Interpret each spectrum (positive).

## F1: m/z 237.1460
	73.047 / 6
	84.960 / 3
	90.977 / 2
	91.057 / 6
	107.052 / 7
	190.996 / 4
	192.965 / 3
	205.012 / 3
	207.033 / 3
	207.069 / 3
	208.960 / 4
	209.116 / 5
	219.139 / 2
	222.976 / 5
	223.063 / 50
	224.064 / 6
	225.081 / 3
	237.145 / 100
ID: Likely siloxane background ion. Eluted at 12.5 min.

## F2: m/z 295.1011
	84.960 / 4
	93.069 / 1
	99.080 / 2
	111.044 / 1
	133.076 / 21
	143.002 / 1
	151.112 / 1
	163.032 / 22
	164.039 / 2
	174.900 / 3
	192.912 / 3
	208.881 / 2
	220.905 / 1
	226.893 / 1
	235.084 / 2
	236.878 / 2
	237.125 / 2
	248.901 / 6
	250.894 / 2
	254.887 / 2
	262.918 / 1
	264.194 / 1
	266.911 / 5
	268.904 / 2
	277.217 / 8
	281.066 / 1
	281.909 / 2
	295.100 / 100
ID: Not annotated. Eluted at 12.5 min.

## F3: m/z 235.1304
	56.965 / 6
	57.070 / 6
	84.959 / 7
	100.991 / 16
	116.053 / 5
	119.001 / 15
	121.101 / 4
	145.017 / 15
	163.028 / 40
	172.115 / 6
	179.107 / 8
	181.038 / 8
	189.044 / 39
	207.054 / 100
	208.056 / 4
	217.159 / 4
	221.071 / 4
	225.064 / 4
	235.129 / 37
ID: Best ion formula, uncertain: C12H20NaO3+. This spectrum alone may not be enough to confirm it. Much of the strong signal is not assigned to this ion. Eluted at 12.6 min.

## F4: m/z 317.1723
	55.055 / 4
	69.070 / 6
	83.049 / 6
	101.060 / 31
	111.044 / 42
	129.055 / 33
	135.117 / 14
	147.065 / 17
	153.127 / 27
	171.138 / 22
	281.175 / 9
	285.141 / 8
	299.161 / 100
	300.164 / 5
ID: Ion C17H26NaO4+, likely [M+Na]+ of C17H26O4; structure open. Another ion of the same compound would help confirm this. Eluted at 12.6 min.
Assigned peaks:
  55.055 C4H7+
  69.070 C5H9+
  83.049 C5H7O+
  101.060 C5H9O2+
  111.044 C6H7O2+
  129.055 C6H9O3+
  135.117 C10H15+
  147.065 C6H11O4+
  153.127 C10H17O+
  171.138 C10H19O2+
  281.175 C16H25O4+ loss of CHNa
  299.161 C17H24NaO3+ loss of H2O

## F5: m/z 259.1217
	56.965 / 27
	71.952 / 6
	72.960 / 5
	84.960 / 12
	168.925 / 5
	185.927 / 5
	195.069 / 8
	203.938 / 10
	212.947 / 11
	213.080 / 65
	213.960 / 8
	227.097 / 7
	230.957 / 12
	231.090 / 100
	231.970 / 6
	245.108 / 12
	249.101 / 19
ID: Neutral losses: C2H4 to 231.090, C2H6O to 213.080. Eluted at 12.6 min.

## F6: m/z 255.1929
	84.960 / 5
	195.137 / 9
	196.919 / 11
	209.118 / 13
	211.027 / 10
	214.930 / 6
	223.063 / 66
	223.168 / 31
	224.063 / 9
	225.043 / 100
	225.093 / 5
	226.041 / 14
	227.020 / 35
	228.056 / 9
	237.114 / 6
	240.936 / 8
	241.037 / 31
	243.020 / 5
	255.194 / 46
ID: Reads as magnesium adduct ion (MgC15H28Na+). Eluted at 12.6 min.

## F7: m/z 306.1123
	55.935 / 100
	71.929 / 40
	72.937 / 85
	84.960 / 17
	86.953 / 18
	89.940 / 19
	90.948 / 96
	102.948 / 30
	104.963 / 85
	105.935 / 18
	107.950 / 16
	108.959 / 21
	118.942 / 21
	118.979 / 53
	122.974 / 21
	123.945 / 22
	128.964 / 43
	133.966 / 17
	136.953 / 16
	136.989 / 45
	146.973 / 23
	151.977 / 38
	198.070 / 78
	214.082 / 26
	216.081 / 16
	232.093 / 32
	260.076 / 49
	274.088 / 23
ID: Reads as iron adduct ion (FeC12H26O5+). Eluted at 12.6 min.

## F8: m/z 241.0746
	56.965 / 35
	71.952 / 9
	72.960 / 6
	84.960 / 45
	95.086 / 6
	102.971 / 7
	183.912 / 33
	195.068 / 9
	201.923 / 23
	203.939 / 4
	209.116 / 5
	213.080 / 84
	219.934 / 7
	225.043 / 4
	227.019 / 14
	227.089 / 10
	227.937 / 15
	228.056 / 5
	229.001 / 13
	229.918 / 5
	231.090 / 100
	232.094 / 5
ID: Reads as calcium adduct ion (CaC10H17O4+). Eluted at 12.6 min.

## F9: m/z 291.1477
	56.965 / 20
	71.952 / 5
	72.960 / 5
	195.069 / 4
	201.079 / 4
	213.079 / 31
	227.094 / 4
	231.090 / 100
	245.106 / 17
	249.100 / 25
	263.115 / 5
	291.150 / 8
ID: Neutral losses: C3H6 to 249.100, C2H6O to 245.106. Eluted at 12.6 min.

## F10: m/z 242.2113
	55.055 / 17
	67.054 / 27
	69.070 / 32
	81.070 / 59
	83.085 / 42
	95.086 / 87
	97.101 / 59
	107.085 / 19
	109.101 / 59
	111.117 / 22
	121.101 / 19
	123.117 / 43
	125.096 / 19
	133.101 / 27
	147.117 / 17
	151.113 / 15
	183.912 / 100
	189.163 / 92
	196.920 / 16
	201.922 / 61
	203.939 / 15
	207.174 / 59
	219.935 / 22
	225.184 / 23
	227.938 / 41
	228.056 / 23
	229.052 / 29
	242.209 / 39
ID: The ion is C14H28NO2+. Eluted at 12.6 min.
Assigned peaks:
  55.055 C4H7+
  67.054 C5H7+
  69.070 C5H9+
  81.070 C6H9+
  83.085 C6H11+
  95.086 C7H11+
  97.101 C7H13+
  107.085 C8H11+
  109.101 C8H13+
  111.117 C8H15+
  121.101 C9H13+
  123.117 C9H15+
  125.096 C8H13O+
  133.101 C10H13+
  147.117 C11H15+ loss of C3H13NO2
  189.163 C14H21+ loss of 2 H2O + NH3
  207.174 C14H23O+ loss of H2O + NH3
  225.184 C14H25O2+ loss of NH3
  242.209 precursor

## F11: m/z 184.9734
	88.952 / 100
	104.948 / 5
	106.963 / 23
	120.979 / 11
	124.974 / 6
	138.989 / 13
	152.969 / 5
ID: Likely inorganic or metal-containing ion. Eluted at 12.6 min.

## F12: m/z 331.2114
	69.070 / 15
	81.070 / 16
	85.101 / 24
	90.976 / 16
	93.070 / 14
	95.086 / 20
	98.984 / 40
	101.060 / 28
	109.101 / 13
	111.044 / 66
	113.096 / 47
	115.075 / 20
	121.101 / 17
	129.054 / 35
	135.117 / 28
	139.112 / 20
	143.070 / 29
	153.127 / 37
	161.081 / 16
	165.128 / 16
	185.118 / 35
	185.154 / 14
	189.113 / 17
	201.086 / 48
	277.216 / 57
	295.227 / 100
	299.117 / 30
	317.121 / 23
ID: Neutral losses: C6H10O4 to 185.154. Eluted at 12.6 min.

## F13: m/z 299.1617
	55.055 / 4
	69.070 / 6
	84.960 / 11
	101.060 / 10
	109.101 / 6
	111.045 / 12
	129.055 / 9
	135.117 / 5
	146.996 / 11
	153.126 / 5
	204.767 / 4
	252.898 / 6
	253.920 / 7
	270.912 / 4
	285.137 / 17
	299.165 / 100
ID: Not annotated. Eluted at 12.6 min.

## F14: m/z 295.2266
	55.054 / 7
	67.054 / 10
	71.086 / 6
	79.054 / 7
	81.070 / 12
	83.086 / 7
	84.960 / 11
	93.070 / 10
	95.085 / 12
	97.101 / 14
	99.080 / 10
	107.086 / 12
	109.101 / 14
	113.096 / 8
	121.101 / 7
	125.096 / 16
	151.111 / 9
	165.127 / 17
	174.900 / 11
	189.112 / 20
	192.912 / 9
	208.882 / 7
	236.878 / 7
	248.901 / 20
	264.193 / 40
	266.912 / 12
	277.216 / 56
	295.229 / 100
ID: Neutral losses: H2O to 277.216. Eluted at 12.6 min.

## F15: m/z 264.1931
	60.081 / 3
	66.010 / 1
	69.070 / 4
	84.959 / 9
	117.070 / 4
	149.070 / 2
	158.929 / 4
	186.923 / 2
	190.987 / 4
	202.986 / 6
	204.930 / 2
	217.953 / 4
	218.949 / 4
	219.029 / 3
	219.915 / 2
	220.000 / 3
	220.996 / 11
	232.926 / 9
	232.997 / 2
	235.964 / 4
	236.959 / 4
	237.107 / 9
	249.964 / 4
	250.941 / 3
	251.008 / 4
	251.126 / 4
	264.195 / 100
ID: The ion is C14H27NNaO2+. Another ion of the same compound would help confirm this. Eluted at 12.6 min.

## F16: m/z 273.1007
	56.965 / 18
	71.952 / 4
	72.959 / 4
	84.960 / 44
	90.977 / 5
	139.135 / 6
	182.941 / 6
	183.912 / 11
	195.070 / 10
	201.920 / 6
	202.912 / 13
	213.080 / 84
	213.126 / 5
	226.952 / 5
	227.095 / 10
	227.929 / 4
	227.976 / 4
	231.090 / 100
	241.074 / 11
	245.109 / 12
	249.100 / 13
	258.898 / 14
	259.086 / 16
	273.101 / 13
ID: Reads as calcium adduct ion (CaC11H21O5+). Eluted at 12.6 min.

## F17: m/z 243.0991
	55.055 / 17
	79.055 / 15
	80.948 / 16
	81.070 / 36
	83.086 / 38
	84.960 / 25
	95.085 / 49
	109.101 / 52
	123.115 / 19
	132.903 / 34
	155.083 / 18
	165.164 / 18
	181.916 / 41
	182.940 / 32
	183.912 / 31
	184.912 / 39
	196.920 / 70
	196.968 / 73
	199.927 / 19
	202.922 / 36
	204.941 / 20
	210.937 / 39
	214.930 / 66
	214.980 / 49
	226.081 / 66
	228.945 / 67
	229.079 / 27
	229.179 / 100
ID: No confident match or formula. Eluted at 12.6 min.

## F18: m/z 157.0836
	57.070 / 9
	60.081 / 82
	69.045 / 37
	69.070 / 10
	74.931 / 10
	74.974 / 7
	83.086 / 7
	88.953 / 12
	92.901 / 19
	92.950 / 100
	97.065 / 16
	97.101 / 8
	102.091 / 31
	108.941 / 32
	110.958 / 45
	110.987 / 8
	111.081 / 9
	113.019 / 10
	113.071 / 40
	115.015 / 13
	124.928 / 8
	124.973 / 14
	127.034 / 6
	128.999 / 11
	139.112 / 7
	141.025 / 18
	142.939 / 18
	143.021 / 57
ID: Best ion formula, uncertain: C6H14NaO3+. This spectrum alone may not be enough to confirm it. Eluted at 12.6 min.

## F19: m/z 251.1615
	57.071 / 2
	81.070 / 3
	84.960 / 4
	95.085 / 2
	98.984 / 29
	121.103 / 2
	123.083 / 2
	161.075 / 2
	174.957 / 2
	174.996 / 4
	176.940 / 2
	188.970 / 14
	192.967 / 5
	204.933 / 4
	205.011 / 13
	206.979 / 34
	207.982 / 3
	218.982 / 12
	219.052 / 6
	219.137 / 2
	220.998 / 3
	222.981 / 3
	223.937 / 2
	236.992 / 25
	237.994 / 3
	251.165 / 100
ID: No annotation. Eluted at 12.6 min.

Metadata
Organism or sample type: Mus musculus
Acquired on: Q Exactive HF
Material: pancreatic islets
Dataset: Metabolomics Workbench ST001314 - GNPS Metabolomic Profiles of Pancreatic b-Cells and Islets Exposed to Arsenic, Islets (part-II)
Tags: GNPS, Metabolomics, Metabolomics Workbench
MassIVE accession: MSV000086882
